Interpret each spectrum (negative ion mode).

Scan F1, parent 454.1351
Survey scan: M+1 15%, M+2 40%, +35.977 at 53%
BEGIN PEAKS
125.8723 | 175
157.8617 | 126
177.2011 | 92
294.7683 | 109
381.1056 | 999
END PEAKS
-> Candidate ion formulas, none certain: C20H24NO11- 0.22. It comes off at 2.8 min. CE 25.

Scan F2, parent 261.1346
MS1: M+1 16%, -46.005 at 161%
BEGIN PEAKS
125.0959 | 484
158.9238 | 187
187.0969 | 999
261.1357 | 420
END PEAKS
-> Tentative composition C12H21O6-. It comes off at 2.8 min. CE 25.
Peaks: 261.1357 = C12H21O6- (precursor); 187.0969 = C9H15O4- (C3H6O2 lost)

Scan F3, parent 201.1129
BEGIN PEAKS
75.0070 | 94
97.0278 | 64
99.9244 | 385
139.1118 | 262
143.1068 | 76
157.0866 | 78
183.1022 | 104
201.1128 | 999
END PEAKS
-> Tentative composition C10H17O4-. The call may need more than this one scan. The spectrum may be mixed. It comes off at 3.1 min. CE 25.

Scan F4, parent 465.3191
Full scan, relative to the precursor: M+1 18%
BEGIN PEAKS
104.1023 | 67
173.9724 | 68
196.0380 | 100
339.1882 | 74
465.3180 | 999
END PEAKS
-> Composition C23H47NO6P-; not identified further. The selected precursor is its M+1 isotope peak. It comes off at 3.0 min. CE 25.

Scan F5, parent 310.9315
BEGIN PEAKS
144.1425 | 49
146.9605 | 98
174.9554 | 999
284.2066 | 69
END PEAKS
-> Reads as inorganic or metal-containing ion. The spectrum may be mixed. It comes off at 3.2 min. CE 25.

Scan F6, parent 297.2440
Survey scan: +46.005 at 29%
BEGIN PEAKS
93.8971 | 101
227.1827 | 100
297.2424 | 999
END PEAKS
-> Tentative composition C18H33O3-. A better scan would help confirm this. It comes off at 3.2 min. CE 25.

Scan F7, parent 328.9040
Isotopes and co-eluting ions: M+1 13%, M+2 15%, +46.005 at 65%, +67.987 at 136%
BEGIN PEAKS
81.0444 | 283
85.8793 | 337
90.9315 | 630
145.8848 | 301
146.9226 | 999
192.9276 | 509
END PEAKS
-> Reads as inorganic or metal-containing ion. It comes off at 2.9 min. CE 25.

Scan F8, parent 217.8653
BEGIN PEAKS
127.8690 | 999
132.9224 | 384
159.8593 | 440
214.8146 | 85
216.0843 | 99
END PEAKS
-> Reads as inorganic or metal-containing ion. It comes off at 3.2 min. CE 25.

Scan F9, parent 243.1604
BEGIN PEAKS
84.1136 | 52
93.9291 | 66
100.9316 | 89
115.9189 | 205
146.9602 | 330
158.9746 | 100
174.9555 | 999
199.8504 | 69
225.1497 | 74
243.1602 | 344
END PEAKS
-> Tentative composition C13H23O4-. Some main peaks are unassigned, so the spectrum may be mixed. The spectrum may be mixed. It comes off at 3.0 min. CE 25.

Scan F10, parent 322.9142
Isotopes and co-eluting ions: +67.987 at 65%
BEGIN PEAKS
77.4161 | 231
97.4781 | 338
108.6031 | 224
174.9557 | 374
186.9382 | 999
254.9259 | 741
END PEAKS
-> Probably not a sample metabolite as such: salt cluster ion, C2H6O7F3Na2K2-. It comes off at 3.1 min. CE 25.

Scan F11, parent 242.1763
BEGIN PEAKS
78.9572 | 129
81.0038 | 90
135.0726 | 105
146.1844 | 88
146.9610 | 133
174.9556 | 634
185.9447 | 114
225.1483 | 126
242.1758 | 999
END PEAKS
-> Tentative composition C13H24NO3-. The call may need more than this one scan. It comes off at 3.2 min. CE 25.

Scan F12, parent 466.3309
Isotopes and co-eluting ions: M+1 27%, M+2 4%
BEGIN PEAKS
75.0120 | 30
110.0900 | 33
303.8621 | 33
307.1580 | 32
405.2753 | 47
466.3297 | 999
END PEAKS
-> Tentative composition C23H49NO6P-. A better scan would help confirm this. It comes off at 3.2 min. CE 25.

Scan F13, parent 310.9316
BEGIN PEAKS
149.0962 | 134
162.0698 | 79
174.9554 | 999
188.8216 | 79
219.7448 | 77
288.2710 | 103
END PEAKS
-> Reads as inorganic or metal-containing ion. The spectrum may be mixed. It comes off at 2.8 min. CE 25.

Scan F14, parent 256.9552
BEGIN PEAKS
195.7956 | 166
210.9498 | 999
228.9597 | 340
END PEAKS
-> Reads as inorganic or metal-containing ion. A better scan would help confirm this. The spectrum may be mixed. It comes off at 2.9 min. CE 25.

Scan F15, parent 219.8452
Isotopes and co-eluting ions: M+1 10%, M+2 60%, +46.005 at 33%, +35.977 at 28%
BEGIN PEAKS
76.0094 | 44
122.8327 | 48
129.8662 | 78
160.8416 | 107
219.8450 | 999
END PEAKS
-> Reads as inorganic or metal-containing ion. It comes off at 3.0 min. CE 25.

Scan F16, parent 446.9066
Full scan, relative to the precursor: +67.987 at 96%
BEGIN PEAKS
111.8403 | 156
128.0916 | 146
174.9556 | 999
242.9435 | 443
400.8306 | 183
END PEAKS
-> Reads as inorganic or metal-containing ion. It comes off at 3.3 min. CE 25.

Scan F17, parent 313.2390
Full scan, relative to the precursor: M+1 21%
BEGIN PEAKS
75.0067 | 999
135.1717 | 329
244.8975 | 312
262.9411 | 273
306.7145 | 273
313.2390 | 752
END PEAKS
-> Tentative composition C18H33O4-. A better scan would help confirm this. Some main peaks are unassigned, so the spectrum may be mixed. It comes off at 3.2 min. CE 25.

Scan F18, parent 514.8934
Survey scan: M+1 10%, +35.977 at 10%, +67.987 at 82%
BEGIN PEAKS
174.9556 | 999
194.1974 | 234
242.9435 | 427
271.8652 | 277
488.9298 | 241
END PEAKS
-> Reads as inorganic or metal-containing ion. It comes off at 3.2 min. CE 25.

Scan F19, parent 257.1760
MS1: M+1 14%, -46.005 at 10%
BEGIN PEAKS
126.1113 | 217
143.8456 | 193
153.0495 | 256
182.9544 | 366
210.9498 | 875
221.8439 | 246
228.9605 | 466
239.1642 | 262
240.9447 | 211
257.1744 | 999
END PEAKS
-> Composition C14H25O4-; not identified further. Some main peaks are unassigned, so the spectrum may be mixed. It comes off at 3.1 min. CE 25.

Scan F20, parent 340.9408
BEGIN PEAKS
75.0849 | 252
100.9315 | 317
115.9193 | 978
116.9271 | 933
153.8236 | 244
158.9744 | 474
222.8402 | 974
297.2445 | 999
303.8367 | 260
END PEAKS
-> Reads as inorganic or metal-containing ion. The spectrum may be mixed. It comes off at 3.2 min. CE 25.

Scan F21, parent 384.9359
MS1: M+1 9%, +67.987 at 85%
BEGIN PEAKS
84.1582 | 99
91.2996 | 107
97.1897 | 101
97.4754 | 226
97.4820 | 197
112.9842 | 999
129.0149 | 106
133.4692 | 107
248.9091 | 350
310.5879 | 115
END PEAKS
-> Reads as inorganic or metal-containing ion. A better scan would help confirm this. It comes off at 3.2 min. CE 25.

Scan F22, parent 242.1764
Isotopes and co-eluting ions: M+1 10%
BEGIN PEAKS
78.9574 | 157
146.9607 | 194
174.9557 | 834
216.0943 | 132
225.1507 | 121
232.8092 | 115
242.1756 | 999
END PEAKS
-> Tentative composition C13H24NO3-. A better scan would help confirm this. Some main peaks are unassigned, so the spectrum may be mixed. It comes off at 2.8 min. CE 25.

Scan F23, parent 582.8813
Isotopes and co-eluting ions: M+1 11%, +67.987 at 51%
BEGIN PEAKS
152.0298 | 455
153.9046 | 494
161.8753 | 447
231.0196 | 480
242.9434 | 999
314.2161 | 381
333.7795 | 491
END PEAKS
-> Reads as inorganic or metal-containing ion. It comes off at 2.9 min. CE 25.

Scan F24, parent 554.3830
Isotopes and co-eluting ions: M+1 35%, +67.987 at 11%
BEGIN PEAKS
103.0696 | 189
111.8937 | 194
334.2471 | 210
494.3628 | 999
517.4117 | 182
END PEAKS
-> Tentative composition C27H57NO8P-. It comes off at 3.1 min. CE 25.
Peaks: 494.3628 = C25H53NO6P- (C2H4O2 lost)

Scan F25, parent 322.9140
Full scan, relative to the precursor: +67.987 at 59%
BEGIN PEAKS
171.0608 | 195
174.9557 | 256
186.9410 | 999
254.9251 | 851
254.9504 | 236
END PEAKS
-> Reads as inorganic or metal-containing ion. It comes off at 2.8 min. CE 25.

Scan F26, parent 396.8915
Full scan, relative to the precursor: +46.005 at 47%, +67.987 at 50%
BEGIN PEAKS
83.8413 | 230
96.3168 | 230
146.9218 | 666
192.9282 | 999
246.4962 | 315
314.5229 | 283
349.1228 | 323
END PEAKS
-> Reads as inorganic or metal-containing ion. A better scan would help confirm this. It comes off at 3.2 min. CE 25.

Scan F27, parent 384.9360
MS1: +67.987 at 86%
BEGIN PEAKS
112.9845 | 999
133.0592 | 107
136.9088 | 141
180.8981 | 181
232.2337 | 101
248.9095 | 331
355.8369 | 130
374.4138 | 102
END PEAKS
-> Reads as inorganic or metal-containing ion. A better scan would help confirm this. It comes off at 2.9 min. CE 25.

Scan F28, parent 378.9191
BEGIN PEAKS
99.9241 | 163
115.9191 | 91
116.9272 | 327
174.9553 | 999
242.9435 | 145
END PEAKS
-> Reads as inorganic or metal-containing ion. The spectrum may be mixed. It comes off at 3.1 min. CE 25.

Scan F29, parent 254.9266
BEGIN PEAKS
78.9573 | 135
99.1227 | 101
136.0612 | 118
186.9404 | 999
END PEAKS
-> Reads as inorganic or metal-containing ion. The spectrum may be mixed. It comes off at 3.1 min. CE 25.

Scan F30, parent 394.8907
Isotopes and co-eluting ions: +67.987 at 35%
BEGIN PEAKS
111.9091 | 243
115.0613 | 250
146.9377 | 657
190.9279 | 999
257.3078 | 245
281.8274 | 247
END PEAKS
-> Reads as inorganic or metal-containing ion. It comes off at 3.1 min. CE 25.

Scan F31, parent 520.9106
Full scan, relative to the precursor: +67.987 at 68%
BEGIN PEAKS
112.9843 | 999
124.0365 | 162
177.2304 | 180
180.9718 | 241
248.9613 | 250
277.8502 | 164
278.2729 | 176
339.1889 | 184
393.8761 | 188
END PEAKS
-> Reads as inorganic or metal-containing ion. It comes off at 3.1 min. CE 25.

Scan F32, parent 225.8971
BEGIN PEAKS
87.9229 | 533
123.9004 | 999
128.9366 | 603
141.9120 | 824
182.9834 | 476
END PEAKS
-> Reads as inorganic or metal-containing ion. It comes off at 2.9 min. CE 25.

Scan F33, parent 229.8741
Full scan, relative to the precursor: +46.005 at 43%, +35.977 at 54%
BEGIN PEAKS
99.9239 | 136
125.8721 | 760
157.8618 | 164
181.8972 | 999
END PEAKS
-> Reads as inorganic or metal-containing ion. It comes off at 3.1 min. CE 25.

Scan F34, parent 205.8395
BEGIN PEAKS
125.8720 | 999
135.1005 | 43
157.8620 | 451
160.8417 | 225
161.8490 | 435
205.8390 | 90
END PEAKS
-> Reads as inorganic or metal-containing ion. It comes off at 3.0 min. CE 25.

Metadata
Organism or sample type: Homo sapiens
MS platform: Thermo Q Exactive Orbitrap
Run details: blank or medium control
Medium: DMEM with 10% fetal bovine serum
Material: renal cancer cells
Genotype: control shRNA (shNC)
Strain: RCC4
Extract: methanol-chloroform lipid extraction
Method: negative ion mode
Study: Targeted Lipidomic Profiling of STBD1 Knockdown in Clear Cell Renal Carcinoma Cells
